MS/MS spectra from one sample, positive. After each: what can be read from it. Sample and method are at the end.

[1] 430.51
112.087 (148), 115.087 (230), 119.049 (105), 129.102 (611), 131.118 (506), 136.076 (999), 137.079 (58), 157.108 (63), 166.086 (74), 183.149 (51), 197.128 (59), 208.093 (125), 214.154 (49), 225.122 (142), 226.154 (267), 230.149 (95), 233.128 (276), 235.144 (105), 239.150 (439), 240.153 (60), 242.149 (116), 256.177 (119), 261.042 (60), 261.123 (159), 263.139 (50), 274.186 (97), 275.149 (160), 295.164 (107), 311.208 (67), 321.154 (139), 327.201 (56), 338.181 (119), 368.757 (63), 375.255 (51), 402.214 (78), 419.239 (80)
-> Low-mass fragments fit 157.108 C6H13N4O+, 136.076 C8H10NO+, 131.118 C6H15N2O+, 129.102 C6H13N2O+, 115.087 C5H11N2O+. RT = 2.7 min

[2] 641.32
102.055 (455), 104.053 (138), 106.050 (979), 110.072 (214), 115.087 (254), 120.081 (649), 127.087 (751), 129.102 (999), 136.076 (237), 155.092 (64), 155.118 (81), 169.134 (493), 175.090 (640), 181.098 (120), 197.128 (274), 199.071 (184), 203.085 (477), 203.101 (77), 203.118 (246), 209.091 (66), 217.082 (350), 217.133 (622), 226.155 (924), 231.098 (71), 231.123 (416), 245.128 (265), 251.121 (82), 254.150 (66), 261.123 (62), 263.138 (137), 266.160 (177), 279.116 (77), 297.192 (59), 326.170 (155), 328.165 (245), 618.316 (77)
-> Low-mass fragments fit 169.134 C9H17N2O+, 155.118 C8H15N2O+, 155.092 C6H11N4O+, 136.076 C8H10NO+, 129.102 C6H13N2O+, 127.087 C6H11N2O+, 120.081 C8H10N+, 115.087 C5H11N2O+, 106.050 C3H8NO3+, 102.055 C4H8NO2+. RT = 2.7 min

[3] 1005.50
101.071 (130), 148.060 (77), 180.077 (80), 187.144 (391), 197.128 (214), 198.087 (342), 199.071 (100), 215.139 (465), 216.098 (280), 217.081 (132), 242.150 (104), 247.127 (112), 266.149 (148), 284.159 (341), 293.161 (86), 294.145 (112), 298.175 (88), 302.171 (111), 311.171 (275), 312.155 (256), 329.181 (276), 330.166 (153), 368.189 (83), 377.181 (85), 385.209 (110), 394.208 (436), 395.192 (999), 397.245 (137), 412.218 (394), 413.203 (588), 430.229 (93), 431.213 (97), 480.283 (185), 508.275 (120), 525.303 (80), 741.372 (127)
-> Low-mass fragments fit 101.071 C4H9N2O+. RT = 2.7 min

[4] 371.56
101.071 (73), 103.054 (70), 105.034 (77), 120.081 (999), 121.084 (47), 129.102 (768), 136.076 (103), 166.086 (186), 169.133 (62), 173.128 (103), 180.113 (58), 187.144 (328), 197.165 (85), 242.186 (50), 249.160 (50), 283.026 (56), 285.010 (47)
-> Low-mass fragments fit 169.133 C9H17N2O+, 136.076 C8H10NO+, 129.102 C6H13N2O+, 120.081 C8H10N+, 103.054 C8H7+, 101.071 C4H9N2O+. RT = 2.8 min

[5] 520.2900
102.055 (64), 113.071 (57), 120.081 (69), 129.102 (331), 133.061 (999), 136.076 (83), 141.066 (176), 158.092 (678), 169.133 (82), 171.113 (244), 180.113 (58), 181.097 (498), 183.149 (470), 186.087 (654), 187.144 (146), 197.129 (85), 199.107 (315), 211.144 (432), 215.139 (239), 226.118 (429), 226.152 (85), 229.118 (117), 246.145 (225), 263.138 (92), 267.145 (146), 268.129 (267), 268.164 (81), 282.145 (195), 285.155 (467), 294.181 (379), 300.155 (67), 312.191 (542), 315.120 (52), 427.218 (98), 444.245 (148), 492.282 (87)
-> Low-mass fragments fit 171.113 C8H15N2O2+, 158.092 C6H12N3O2+, 141.066 C6H9N2O2+, 136.076 C8H10NO+, 129.102 C6H13N2O+, 120.081 C8H10N+, 113.071 C5H9N2O+, 102.055 C4H8NO2+. RT = 2.6 min

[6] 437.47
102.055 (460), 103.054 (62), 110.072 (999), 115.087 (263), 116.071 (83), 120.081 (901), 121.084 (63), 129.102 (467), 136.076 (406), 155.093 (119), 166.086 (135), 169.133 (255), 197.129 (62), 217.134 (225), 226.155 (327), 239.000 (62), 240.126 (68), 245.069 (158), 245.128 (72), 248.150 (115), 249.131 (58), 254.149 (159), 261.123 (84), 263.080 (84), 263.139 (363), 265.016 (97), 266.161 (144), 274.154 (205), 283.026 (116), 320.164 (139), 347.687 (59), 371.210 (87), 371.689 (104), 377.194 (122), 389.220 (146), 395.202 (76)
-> Low-mass fragments fit 155.093 C6H11N4O+, 136.076 C8H10NO+, 129.102 C6H13N2O+, 120.081 C8H10N+, 116.071 C5H10NO2+, 115.087 C5H11N2O+, 103.054 C8H7+, 102.055 C4H8NO2+. RT = 2.8 min

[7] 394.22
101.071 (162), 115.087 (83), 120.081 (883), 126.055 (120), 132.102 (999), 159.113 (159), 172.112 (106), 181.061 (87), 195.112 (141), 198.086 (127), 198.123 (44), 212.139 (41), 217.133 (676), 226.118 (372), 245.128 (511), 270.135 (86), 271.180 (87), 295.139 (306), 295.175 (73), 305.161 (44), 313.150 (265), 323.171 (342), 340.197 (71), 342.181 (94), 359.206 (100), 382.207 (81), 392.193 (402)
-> Low-mass fragments fit 172.112 C12H14N+, 159.113 C7H15N2O2+, 132.102 C6H14NO2+, 126.055 C6H8NO2+, 120.081 C8H10N+, 115.087 C5H11N2O+, 101.071 C4H9N2O+. RT = 2.9 min

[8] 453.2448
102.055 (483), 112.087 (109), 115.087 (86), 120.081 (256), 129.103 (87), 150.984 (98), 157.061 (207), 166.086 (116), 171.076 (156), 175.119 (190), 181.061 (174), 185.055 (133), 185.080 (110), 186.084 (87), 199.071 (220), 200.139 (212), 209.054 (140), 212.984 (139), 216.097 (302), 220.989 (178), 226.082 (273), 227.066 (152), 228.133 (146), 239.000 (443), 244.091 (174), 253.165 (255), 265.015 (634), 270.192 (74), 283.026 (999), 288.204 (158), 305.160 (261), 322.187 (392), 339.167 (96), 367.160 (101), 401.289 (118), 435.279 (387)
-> Low-mass fragments fit 171.076 C7H11N2O3+, 157.061 C6H9N2O3+, 129.103 C6H13N2O+, 120.081 C8H10N+, 115.087 C5H11N2O+, 102.055 C4H8NO2+. RT = 2.7 min

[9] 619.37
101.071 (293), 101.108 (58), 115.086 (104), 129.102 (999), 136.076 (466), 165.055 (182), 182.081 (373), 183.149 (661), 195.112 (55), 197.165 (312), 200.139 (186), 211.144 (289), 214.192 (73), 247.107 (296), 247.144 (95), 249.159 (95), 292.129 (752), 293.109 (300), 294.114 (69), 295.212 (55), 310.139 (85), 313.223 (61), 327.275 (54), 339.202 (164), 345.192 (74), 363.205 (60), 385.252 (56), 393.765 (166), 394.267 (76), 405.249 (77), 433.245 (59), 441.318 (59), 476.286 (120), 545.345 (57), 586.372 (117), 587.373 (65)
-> Low-mass fragments fit 136.076 C8H10NO+, 129.102 C6H13N2O+, 115.086 C5H11N2O+, 101.108 C5H13N2+, 101.071 C4H9N2O+. RT = 2.6 min

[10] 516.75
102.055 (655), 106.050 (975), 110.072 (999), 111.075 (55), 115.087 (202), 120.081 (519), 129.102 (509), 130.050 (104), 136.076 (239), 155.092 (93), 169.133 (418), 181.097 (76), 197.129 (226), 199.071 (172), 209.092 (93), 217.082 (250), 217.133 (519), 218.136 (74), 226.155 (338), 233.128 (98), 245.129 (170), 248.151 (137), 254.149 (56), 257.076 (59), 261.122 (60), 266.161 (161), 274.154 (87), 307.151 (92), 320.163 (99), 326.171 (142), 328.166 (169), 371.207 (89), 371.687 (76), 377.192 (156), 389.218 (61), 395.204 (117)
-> Low-mass fragments fit 155.092 C6H11N4O+, 136.076 C8H10NO+, 130.050 C5H8NO3+, 129.102 C6H13N2O+, 120.081 C8H10N+, 115.087 C5H11N2O+, 106.050 C3H8NO3+, 102.055 C4H8NO2+. RT = 2.8 min

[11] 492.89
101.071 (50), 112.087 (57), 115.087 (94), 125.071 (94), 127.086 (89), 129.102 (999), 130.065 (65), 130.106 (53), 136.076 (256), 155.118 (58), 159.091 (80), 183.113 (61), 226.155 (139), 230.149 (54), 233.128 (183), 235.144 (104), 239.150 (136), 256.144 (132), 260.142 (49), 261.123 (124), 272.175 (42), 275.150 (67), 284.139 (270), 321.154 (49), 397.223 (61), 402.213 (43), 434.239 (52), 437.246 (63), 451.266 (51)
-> Low-mass fragments fit 159.091 C10H11N2+, 155.118 C8H15N2O+, 136.076 C8H10NO+, 130.065 C9H8N+, 129.102 C6H13N2O+, 127.086 C6H11N2O+, 125.071 C6H9N2O+, 115.087 C5H11N2O+. RT = 2.8 min

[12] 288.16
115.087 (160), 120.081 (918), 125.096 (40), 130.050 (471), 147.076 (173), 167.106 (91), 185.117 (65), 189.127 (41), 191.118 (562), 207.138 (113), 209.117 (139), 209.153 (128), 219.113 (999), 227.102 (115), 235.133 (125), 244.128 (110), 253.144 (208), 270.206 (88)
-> Low-mass fragments fit 130.050 C5H8NO3+, 120.081 C8H10N+, 115.087 C5H11N2O+. RT = 2.6 min

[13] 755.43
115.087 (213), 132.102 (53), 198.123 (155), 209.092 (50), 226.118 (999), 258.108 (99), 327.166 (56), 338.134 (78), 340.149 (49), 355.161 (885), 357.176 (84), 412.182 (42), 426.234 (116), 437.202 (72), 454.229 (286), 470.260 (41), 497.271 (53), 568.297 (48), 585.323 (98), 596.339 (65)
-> Low-mass fragments fit 132.102 C6H14NO2+, 115.087 C5H11N2O+. RT = 2.8 min

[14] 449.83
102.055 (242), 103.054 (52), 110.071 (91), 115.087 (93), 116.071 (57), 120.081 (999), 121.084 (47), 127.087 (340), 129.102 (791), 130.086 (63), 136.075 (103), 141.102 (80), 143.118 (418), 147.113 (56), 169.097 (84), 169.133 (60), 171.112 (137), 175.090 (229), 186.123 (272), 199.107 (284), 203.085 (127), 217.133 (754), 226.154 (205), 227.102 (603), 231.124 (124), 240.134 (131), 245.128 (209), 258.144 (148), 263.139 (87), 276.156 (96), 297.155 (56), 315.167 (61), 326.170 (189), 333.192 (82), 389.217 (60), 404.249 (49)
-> Low-mass fragments fit 169.097 C8H13N2O2+, 147.113 C6H15N2O2+, 143.118 C7H15N2O+, 141.102 C7H13N2O+, 130.086 C6H12NO2+, 129.102 C6H13N2O+, 127.087 C6H11N2O+, 120.081 C8H10N+, 116.071 C5H10NO2+, 115.087 C5H11N2O+, 110.071 C5H8N3+, 103.054 C8H7+, 102.055 C4H8NO2+. RT = 2.7 min

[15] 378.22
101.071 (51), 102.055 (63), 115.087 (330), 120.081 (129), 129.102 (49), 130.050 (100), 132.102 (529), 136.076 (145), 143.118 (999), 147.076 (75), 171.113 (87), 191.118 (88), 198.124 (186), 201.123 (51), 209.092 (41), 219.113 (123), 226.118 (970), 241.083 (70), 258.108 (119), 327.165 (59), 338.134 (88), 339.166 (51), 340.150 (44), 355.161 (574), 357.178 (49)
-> Low-mass fragments fit 171.113 C8H15N2O2+, 147.076 C5H11N2O3+, 143.118 C7H15N2O+, 136.076 C8H10NO+, 132.102 C6H14NO2+, 130.050 C5H8NO3+, 120.081 C8H10N+, 115.087 C5H11N2O+, 102.055 C4H8NO2+, 101.071 C4H9N2O+. RT = 2.7 min

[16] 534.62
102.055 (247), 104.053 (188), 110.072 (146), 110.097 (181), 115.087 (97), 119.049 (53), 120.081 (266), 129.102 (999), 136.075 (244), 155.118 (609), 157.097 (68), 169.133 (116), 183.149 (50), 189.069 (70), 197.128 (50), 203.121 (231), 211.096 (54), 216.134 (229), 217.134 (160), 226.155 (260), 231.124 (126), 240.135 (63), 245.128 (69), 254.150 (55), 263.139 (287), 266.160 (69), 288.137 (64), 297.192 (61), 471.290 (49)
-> Low-mass fragments fit 157.097 C7H13N2O2+, 155.118 C8H15N2O+, 136.075 C8H10NO+, 129.102 C6H13N2O+, 120.081 C8H10N+, 115.087 C5H11N2O+, 110.097 C7H12N+, 102.055 C4H8NO2+. RT = 2.8 min

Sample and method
Listed for the study as a whole: Homo sapiens, Felis catus
Acquired on: qExactive
Extract: 70% methanol swab extract
Method: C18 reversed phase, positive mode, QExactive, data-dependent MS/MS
Dataset: Fermentation Festival Samples GNPS
MassIVE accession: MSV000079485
